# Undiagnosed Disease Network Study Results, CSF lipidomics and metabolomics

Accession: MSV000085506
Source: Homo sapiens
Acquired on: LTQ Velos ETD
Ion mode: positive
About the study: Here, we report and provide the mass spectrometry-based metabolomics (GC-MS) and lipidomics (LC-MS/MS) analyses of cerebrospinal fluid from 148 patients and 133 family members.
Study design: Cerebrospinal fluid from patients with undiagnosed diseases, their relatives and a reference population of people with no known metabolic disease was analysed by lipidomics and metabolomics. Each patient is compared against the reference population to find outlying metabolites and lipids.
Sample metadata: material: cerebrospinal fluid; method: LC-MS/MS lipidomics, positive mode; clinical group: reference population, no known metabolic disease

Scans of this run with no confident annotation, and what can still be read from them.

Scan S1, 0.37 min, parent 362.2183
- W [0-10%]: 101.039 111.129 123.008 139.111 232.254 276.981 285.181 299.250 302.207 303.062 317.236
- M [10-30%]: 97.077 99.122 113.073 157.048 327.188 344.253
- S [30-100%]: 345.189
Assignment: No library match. Formula: undetermined. Low-mass fragments fit 101.039 C8H5+, 97.077 C5H9N2+.

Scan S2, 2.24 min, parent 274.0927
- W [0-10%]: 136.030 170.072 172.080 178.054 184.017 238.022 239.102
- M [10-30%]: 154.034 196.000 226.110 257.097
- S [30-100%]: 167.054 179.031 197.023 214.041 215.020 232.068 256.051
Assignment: Composition C11H16NO7+; not identified further. This scan alone may not settle the call. Much of the strong signal is not assigned to this ion.

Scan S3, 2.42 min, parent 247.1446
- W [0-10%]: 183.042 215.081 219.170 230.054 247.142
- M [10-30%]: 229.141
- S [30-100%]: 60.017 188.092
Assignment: Composition C14H19N2O2+; not identified further. This scan alone may not settle the call. Much of the strong signal is not assigned to this ion.

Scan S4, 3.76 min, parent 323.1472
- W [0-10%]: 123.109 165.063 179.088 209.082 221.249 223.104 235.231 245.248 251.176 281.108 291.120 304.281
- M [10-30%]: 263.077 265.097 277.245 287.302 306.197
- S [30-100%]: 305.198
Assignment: Tentative composition C15H24NaO6+. This ion alone may not settle the call.

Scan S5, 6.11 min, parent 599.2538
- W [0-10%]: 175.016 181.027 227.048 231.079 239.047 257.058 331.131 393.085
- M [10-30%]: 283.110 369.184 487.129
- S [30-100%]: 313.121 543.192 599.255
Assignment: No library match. Ranked ion formulas (unconfirmed): C29H45O9P2+ 0.25. Precursor loses C4H8 to 543.192.

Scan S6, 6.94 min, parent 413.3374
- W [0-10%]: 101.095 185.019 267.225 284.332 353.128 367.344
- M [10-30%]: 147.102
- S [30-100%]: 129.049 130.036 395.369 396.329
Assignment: Composition C23H45N2O4+; not identified further. This scan alone may not settle the call. Much of the strong signal is not assigned to this ion.

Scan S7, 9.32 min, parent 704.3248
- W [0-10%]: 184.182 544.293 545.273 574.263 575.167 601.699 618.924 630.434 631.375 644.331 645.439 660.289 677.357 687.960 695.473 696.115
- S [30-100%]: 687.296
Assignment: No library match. Ranked ion formulas (unconfirmed): C31H50N3O15+ 0.39.

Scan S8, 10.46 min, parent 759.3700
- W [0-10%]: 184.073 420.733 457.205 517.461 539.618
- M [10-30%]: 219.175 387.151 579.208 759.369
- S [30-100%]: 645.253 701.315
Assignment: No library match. Ranked ion formulas (unconfirmed): C39H55N2O13+ 0.19.

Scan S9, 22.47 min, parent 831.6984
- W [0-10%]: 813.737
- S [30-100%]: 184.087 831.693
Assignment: C47H96N2O7P+; most likely C47H95N2O7P as [M+H]+. No structure assigned. This scan alone may not settle the call.

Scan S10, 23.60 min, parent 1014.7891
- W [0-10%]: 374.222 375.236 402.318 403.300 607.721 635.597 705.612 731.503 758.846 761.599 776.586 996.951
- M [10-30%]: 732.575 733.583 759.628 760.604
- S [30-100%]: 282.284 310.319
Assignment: Tentative composition C61H109NO8P+. Much of the strong signal is not assigned to this ion.

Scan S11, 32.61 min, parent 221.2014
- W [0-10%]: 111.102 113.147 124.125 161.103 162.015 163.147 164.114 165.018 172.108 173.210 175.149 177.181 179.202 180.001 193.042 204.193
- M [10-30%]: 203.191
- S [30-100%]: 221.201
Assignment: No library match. Formula: undetermined. Precursor loses H2O to 203.191.
